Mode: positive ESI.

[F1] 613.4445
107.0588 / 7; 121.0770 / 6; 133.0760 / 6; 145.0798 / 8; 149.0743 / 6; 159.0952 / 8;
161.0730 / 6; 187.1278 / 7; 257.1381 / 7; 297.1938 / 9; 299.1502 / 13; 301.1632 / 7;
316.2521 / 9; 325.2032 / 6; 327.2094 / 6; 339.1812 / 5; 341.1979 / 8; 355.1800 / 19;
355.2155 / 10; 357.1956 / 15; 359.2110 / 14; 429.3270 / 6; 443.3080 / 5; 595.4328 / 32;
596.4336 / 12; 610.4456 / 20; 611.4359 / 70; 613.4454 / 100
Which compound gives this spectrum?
Mass differences fit H2O to 595.4328. No formula scored well. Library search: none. tR 584 s.

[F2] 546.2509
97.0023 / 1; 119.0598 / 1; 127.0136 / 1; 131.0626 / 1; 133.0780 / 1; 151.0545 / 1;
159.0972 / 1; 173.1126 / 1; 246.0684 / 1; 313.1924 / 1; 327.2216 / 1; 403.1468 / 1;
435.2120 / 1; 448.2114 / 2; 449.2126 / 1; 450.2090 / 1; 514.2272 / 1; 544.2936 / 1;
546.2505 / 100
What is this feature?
Low-mass fragments fit 151.0545 C12H7+, 119.0598 C7H7N2+. No formula scored well. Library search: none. tR 329 s.

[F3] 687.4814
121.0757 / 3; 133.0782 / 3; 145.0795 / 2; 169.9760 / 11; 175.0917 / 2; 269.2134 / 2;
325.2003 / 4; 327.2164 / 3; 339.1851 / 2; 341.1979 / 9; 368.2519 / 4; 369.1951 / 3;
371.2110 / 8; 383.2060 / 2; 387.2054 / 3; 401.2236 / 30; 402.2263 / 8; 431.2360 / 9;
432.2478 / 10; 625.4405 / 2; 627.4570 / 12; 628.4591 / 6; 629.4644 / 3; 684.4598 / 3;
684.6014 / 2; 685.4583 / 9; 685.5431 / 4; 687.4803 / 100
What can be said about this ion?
No formula scored well. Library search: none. tR 545 s.

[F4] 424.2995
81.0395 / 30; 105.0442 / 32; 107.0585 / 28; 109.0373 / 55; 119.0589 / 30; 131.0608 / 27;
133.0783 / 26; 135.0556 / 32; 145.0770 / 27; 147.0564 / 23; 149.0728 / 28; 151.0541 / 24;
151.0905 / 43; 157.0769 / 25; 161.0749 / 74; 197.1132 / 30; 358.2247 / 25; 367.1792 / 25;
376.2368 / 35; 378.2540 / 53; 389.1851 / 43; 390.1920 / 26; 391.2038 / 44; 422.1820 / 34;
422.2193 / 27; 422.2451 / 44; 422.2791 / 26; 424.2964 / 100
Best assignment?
Low-mass fragments fit 105.0442 C6H5N2+. No formula scored well. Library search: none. tR 46 s.

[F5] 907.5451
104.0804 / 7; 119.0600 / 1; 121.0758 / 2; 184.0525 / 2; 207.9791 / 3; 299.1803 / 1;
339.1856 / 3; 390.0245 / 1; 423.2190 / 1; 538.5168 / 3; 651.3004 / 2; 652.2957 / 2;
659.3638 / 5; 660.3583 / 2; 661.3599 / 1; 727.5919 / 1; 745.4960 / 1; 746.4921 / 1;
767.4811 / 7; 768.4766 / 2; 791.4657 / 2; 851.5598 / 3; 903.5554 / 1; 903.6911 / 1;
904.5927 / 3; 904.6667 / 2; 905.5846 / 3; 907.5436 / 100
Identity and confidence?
Low-mass fragments fit 119.0600 C7H7N2+. No formula scored well. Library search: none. tR 510 s.

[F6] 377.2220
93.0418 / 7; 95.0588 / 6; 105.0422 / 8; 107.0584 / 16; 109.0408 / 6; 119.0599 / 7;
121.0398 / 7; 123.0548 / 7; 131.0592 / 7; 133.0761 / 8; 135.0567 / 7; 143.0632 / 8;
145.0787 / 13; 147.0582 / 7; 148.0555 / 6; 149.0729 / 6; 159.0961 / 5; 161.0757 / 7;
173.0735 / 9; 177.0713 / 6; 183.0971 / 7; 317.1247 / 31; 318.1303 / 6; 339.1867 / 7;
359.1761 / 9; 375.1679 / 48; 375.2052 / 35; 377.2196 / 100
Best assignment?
Low-mass fragments fit 119.0599 C7H7N2+. No formula scored well. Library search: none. tR 48 s.

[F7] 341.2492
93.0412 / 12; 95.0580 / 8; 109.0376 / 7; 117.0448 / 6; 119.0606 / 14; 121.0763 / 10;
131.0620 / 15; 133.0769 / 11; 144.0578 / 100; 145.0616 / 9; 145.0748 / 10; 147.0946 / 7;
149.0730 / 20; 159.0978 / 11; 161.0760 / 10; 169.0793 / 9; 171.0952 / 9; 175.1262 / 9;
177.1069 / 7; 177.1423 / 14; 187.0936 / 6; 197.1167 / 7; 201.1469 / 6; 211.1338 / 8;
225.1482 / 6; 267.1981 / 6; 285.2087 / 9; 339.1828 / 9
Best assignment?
Low-mass fragments fit 119.0606 C7H7N2+, 117.0448 C7H5N2+. No formula scored well. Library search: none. tR 363 s.

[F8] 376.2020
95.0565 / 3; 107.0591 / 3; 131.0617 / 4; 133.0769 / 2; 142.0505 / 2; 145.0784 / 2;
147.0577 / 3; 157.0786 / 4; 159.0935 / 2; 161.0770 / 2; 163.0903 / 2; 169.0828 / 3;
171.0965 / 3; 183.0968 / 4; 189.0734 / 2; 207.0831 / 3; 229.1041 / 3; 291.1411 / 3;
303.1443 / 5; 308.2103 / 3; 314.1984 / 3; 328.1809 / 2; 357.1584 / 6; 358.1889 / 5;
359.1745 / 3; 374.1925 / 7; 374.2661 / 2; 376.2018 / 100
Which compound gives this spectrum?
Mass differences fit NH3 to 359.1745. No formula scored well. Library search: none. tR 72 s.

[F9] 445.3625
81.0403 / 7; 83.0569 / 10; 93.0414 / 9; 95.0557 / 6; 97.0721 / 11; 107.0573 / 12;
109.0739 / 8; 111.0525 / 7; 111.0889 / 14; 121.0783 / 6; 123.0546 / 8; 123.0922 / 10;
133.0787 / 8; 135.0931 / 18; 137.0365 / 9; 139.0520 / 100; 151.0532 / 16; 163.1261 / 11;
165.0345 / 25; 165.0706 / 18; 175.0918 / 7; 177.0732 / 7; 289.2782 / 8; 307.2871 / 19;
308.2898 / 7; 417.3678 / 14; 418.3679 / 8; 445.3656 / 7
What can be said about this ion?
Mass differences fit CO to 417.3678. Low-mass fragments fit 123.0922 C7H11N2+. No formula scored well. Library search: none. tR 629 s.

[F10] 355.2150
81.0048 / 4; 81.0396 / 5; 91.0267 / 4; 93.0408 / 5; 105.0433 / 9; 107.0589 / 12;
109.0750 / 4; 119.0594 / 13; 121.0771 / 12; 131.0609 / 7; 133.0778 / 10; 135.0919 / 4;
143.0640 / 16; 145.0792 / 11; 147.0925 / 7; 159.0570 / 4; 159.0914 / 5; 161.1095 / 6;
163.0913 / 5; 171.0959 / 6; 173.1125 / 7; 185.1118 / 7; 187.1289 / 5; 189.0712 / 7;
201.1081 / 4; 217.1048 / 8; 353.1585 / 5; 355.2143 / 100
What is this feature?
Low-mass fragments fit 135.0919 C8H11N2+. No formula scored well. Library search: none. tR 307 s.

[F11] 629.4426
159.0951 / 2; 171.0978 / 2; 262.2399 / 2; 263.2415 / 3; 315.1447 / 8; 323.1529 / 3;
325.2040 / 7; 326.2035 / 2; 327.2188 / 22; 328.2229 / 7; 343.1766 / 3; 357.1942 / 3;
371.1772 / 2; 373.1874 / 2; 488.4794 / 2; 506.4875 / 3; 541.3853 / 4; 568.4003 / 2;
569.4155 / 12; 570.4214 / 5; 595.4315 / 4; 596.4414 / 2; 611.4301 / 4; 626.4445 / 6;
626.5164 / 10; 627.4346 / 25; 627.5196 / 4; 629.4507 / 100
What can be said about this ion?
Mass differences fit H2O to 611.4301. No formula scored well. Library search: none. tR 534 s.

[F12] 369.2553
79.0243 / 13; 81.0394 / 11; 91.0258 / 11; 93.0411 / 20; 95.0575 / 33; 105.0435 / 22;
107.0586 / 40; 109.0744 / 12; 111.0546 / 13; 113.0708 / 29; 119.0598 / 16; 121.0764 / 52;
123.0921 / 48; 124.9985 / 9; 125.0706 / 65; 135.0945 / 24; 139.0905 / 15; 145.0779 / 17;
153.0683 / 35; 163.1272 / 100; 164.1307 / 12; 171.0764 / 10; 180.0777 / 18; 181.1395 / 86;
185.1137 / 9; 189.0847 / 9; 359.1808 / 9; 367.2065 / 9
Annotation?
Low-mass fragments fit 125.0706 C6H9N2O+, 123.0921 C7H11N2+, 119.0598 C7H7N2+, 113.0708 C5H9N2O+. No formula scored well. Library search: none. tR 342 s.

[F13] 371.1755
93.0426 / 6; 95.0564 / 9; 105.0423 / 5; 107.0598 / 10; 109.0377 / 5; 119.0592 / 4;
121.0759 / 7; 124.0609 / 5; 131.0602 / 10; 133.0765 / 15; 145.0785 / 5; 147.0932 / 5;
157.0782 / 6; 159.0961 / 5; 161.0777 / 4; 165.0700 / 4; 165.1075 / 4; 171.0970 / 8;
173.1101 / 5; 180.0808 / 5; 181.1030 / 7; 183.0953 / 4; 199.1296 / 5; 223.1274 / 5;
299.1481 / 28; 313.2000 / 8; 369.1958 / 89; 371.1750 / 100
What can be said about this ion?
Low-mass fragments fit 107.0598 C6H7N2+. No formula scored well. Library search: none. tR 329 s.

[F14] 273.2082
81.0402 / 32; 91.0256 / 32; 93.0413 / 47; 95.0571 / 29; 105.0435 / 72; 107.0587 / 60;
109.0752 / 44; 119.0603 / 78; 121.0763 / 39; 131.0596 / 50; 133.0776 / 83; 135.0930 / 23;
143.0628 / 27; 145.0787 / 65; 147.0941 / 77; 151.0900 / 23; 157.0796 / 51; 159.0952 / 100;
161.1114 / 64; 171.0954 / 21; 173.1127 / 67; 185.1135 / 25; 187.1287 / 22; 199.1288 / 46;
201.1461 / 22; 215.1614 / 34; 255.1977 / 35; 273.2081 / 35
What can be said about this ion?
Mass differences fit H2O to 255.1977. Low-mass fragments fit 119.0603 C7H7N2+. No formula scored well. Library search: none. tR 279 s.

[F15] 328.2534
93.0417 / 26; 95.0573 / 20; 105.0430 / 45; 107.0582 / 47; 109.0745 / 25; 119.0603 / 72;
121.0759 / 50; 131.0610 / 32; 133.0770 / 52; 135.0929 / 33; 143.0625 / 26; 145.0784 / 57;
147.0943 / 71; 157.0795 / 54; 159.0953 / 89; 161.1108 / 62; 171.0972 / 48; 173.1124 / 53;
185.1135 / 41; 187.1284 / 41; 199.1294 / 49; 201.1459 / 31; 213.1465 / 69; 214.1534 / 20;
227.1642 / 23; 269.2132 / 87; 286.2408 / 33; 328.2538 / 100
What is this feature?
Low-mass fragments fit 119.0603 C7H7N2+. No formula scored well. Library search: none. tR 451 s.

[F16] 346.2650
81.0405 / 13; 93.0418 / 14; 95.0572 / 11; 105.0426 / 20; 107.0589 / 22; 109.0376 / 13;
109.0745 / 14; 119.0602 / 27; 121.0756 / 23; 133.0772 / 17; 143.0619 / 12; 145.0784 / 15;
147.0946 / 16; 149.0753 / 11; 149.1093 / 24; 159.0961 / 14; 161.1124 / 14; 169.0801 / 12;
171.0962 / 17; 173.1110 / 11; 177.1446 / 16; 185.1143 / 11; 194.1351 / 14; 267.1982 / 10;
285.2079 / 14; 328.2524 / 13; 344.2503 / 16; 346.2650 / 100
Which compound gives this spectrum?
Low-mass fragments fit 119.0602 C7H7N2+. No formula scored well. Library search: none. tR 363 s.

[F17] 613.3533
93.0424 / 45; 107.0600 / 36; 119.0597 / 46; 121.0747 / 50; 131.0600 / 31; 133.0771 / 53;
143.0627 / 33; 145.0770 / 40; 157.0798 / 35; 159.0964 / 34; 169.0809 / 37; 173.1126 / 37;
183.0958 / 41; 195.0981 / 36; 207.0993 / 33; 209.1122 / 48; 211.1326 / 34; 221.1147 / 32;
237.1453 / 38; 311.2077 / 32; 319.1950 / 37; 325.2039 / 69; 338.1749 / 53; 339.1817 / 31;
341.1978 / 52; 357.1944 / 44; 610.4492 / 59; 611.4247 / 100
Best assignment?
Low-mass fragments fit 107.0600 C6H7N2+. No formula scored well. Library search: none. tR 475 s.

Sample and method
Sample origin: Sarcophyton trocheliophorum
Mass spectrometer: maXis
Preparation in this study: Dried coral extracted with dichloromethane-methanol (1:1); reverse phase C18 LC, ESI positive, maXis QTOF; technical replicates and duplicate injections; internal standard added.
Material: soft coral crude extract
Extract: dichloromethane-methanol (1:1)
Latitude and longitude as deposited: 7.08 N, 134.26 E
Setting: Turtle Cove
Method: C18 reverse phase, ESI positive, maXis
Dataset: Sarcophyton coral samples from Palau
